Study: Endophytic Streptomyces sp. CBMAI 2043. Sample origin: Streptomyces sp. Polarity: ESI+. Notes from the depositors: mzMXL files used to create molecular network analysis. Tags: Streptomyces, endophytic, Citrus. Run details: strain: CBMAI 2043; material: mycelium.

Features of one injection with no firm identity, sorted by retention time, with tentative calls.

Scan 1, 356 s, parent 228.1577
peakList = {55.0542: (108, "C4H7+"), 58.0644: (246, "C3H8N+"), 59.0482: (122, "C3H7O+"), 64.9361: 83, 69.0697: (162, "C5H9+"), 96.0449: (291, "C5H6NO+"), 96.9592: 80, 97.0885: 67, 98.0616: 182, 114.0558: (118, "C5H8NO2+"), 114.0912: (999, "C6H12NO+"), 116.9952: 136, 122.0946: 81, 135.0814: (77, "C9H11O+"), 145.0172: 69, 152.1081: 250, 170.1165: 83, 190.9423: 86, 202.0840: 98, 210.1481: (162, "C12H20NO2+"), 212.0673: 72, 228.1593: (65, "C12H22NO3+ precursor")}
ID: Likely formula C12H21NO3 ([M+H]+, ion C12H22NO3+).

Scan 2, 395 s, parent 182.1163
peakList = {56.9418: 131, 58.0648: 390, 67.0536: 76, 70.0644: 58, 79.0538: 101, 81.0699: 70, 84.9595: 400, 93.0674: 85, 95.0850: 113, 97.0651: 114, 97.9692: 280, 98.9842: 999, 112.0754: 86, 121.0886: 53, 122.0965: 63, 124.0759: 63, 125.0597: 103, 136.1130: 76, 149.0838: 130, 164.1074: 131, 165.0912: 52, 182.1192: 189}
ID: Likely formula C10H15NO2 ([M+H]+, ion C10H16NO2+). Much of the strong signal is not assigned to this ion.

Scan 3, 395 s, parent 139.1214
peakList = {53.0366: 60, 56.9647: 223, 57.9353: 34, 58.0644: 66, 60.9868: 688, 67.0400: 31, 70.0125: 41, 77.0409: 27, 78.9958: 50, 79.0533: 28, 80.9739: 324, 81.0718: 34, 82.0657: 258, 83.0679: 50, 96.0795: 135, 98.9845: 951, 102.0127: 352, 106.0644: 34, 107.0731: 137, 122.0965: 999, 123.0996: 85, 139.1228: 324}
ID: Likely formula C8H14N2 ([M+H]+, ion C8H15N2+). Much of the strong signal is not assigned to this ion.

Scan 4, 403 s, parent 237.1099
peakList = {55.0543: (175, "C4H7+"), 57.0697: (999, "C4H9+"), 83.0857: (286, "C6H11+"), 89.0576: 264, 107.0473: 254, 109.0282: (327, "C6H5O2+"), 111.0445: (692, "C6H7O2+"), 111.0814: (202, "C7H11O+"), 123.0800: (162, "C8H11O+"), 125.0242: (194, "C6H5O3+"), 125.0599: (194, "C7H9O2+"), 134.0960: 187, 137.0221: 210, 150.0895: 168, 153.0556: (805, "C8H9O3+"), 163.0407: 185, 181.0499: (483, "C9H9O4+"), 191.1079: 305, 195.1025: (475, "C11H15O3+"), 196.1073: 230, 209.1168: (260, "C12H17O3+"), 219.0987: 196}
ID: Likely formula C13H16O4 ([M+H]+, ion C13H17O4+).

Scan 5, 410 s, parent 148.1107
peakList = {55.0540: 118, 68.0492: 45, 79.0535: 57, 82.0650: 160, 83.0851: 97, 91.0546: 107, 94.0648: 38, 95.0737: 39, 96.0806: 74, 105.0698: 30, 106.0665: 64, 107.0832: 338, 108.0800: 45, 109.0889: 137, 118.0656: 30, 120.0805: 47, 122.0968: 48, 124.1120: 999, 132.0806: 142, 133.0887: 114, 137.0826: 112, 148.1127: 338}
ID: Tentative composition C10H14N+.

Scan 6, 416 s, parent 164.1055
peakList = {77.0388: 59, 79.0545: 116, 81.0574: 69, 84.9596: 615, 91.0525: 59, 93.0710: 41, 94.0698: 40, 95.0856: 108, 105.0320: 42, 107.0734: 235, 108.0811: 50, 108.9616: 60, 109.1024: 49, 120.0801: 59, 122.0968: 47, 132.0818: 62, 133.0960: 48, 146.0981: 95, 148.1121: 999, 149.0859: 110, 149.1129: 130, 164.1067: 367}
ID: Likely formula C10H13NO ([M+H]+, ion C10H14NO+).

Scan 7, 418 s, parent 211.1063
peakList = {58.0643: (98, "C3H8N+"), 67.0534: 25, 70.0649: (999, "C4H8N+"), 71.0688: 86, 84.9592: 135, 85.0217: 30, 86.0601: (718, "C4H8NO+"), 87.0624: 62, 87.9545: 27, 88.9527: 144, 92.9678: 27, 98.0597: (291, "C5H8NO+"), 108.9603: 43, 110.9756: 35, 114.0557: (254, "C5H8NO2+"), 115.0581: 37, 117.0659: 34, 124.0712: 29, 128.1079: 27, 147.0261: 32, 156.1371: 24, 211.1085: (616, "C10H15N2O3+ precursor")}
ID: Likely formula C10H14N2O3 ([M+H]+, ion C10H15N2O3+). Likely class: Carboxylic acids and derivatives.
Ranked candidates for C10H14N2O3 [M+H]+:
- 53% Cyclic-Pro-hyp, O=C1C2CC(O)CN2C(=O)C2CCCN12
- 6% C=CCC1C(=O)N2CCCC2C(=O)N1O
- 41% other

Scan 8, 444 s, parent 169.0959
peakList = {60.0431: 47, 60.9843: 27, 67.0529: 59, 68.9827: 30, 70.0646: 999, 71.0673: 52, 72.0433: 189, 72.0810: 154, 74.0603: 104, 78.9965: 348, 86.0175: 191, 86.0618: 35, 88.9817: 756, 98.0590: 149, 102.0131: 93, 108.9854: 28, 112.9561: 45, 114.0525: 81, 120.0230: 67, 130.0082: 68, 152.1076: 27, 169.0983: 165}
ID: Likely formula C8H12N2O2 ([M+H]+, ion C8H13N2O2+).

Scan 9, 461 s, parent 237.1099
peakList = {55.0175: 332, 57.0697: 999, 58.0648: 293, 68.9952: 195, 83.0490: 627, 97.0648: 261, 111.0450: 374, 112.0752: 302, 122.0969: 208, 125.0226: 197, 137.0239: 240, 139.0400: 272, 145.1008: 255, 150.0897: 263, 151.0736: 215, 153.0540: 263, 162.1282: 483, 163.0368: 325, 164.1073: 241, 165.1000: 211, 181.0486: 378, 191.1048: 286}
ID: Composition C13H17O4+; not identified further.

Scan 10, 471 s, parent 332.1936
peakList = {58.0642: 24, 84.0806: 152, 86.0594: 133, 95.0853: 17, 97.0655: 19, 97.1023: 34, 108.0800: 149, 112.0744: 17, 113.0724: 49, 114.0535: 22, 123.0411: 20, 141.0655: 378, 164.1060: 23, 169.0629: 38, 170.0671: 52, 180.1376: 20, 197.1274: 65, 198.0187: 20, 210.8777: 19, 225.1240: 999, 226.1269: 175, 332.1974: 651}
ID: Candidate ion formulas, none certain: C18H26N3O3+ (score 0.67, explains 58%). Top candidate: [M+H]+ of C18H25N3O3. Assuming C18H26N3O3+: fragment formulas: 225.1240 C11H17N2O3+, 141.0655 C6H9N2O2+, 108.0800 C7H10N+, 86.0594 C4H8NO+, 84.0806 C5H10N+.

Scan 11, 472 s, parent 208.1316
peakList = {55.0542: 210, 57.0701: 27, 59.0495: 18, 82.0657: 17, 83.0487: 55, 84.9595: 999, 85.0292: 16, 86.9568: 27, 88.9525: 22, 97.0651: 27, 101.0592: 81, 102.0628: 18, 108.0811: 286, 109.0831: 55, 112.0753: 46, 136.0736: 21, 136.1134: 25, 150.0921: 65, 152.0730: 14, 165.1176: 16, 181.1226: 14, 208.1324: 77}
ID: Composition C12H18NO2+; not identified further. Much of the strong signal is not assigned to this ion.

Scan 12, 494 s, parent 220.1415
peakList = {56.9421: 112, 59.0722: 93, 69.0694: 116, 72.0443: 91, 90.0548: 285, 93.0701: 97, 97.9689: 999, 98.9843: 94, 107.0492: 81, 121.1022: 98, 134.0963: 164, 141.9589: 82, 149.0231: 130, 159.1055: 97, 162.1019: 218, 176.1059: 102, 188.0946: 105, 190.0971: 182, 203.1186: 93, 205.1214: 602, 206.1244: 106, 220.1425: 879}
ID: Low-mass fragments fit 162.1019 C9H12N3+, 93.0701 C7H9+, 72.0443 C3H6NO+, 69.0694 C5H9+.

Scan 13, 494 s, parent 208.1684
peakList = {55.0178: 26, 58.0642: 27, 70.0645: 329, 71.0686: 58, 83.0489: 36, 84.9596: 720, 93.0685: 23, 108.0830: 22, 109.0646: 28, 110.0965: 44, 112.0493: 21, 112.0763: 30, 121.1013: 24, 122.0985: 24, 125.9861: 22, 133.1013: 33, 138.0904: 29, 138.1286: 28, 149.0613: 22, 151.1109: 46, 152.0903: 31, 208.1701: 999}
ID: Tentative composition C13H22NO+. The call may need more than this one scan.

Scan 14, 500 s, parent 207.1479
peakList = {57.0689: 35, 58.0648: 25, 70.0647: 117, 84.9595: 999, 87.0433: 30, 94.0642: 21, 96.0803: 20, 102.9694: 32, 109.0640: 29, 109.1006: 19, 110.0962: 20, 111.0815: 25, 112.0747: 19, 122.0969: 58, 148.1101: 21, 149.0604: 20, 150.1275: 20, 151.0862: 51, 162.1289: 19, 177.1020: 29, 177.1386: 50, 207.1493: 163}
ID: Composition C12H19N2O+; not identified further. This ion alone may not settle the call. Much of the strong signal is not assigned to this ion.

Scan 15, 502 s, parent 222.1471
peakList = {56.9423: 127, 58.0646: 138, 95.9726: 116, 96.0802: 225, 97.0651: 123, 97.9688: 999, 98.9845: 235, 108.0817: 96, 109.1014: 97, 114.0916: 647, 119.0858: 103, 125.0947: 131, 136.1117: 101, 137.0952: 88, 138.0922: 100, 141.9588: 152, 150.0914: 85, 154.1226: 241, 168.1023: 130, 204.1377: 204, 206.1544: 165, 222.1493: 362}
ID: Tentative composition C13H20NO2+.

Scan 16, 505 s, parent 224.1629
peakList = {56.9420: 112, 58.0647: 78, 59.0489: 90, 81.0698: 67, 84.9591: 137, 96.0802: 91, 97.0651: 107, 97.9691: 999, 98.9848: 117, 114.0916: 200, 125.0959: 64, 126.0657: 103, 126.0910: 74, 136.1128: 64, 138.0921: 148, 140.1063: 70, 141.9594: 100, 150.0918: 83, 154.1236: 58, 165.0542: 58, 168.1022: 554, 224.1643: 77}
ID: Tentative composition C13H22NO2+. Much of the strong signal is not assigned to this ion.

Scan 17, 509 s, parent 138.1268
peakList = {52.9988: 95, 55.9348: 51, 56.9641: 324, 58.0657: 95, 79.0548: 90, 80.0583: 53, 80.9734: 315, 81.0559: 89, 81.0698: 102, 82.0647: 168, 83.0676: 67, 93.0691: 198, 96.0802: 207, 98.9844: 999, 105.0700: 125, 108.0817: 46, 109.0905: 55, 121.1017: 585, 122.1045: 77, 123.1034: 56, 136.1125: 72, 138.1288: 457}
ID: Likely formula C9H15N ([M+H]+, ion C9H16N+). Much of the strong signal is not assigned to this ion.

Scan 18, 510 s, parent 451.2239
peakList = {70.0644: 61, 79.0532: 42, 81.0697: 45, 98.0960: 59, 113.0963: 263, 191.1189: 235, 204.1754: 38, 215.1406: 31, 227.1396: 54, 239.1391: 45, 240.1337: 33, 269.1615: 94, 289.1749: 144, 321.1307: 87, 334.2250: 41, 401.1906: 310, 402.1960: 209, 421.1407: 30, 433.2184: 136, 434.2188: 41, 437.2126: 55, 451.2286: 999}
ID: Neutral losses: H2O to 433.2184, C6H10O5 to 289.1749. Low-mass fragments fit 113.0963 C7H13O+, 98.0960 C6H12N+, 81.0697 C6H9+, 70.0644 C4H8N+. Possible markers: 70.0644 (proline immonium).

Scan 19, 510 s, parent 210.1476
peakList = {58.0646: (237, "C3H8N+"), 59.0489: (94, "C3H7O+"), 82.0647: (98, "C5H8N+"), 84.9591: 81, 88.9524: 316, 94.0642: (68, "C6H8N+"), 98.0686: 70, 107.0864: (69, "C8H11+"), 109.1013: (116, "C8H13+"), 110.0961: (999, "C7H12N+"), 121.0960: 168, 122.0963: (147, "C8H12N+"), 123.0534: 79, 124.0749: (113, "C7H10NO+"), 134.0973: (93, "C9H12N+"), 138.1245: 78, 150.1273: (279, "C10H16N+"), 151.1264: 76, 152.1072: (659, "C9H14NO+"), 156.1393: (91, "C9H18NO+"), 179.1181: 152, 210.1482: (253, "C12H20NO2+ precursor")}
ID: Tentative composition C12H20NO2+.

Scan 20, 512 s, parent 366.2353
peakList = {99.0802: (20, "C6H11O+"), 108.0794: 24, 140.1072: (17, "C8H14NO+"), 150.0910: (11, "C9H12NO+"), 167.1182: (12, "C9H15N2O+"), 191.1192: 9, 207.1499: (185, "C12H19N2O+"), 208.1521: 33, 209.1287: (24, "C11H17N2O2+"), 220.1432: 11, 227.1386: (257, "C11H19N2O3+"), 228.1480: 29, 229.1434: 21, 273.1613: (15, "C16H21N2O2+"), 303.2055: (12, "C18H27N2O2+"), 321.2170: (34, "C18H29N2O3+"), 328.0292: 10, 331.1991: 10, 348.2288: (100, "C19H30N3O3+"), 349.2337: 28, 351.1885: 12, 366.2394: (999, "C19H32N3O4+ precursor")}
ID: Likely formula C19H31N3O4 ([M+H]+, ion C19H32N3O4+).

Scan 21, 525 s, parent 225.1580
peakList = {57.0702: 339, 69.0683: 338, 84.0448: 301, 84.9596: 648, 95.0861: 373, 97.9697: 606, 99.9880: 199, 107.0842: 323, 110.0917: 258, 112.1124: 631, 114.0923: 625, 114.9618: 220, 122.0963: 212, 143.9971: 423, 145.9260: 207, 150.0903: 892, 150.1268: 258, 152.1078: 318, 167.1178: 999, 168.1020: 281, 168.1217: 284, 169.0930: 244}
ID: Low-mass fragments fit 122.0963 C8H12N+, 112.1124 C7H14N+, 57.0702 C4H9+.

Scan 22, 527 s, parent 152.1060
peakList = {55.0413: 16, 67.0537: (55, "C5H7+"), 70.9410: 35, 71.0110: 20, 72.9369: 124, 79.0562: 24, 81.0574: 19, 83.0488: 16, 89.0016: 15, 94.0644: (65, "C6H8N+"), 98.0597: (41, "C5H8NO+"), 98.9842: 15, 108.0810: (48, "C7H10N+"), 109.0879: 113, 110.0606: 18, 112.1110: 15, 122.0625: 15, 124.1108: 61, 136.1113: 25, 137.0833: (710, "C8H11NO+•"), 138.0870: 98, 152.1077: (999, "C9H14NO+ precursor")}
ID: Likely formula C9H13NO ([M+H]+, ion C9H14NO+).
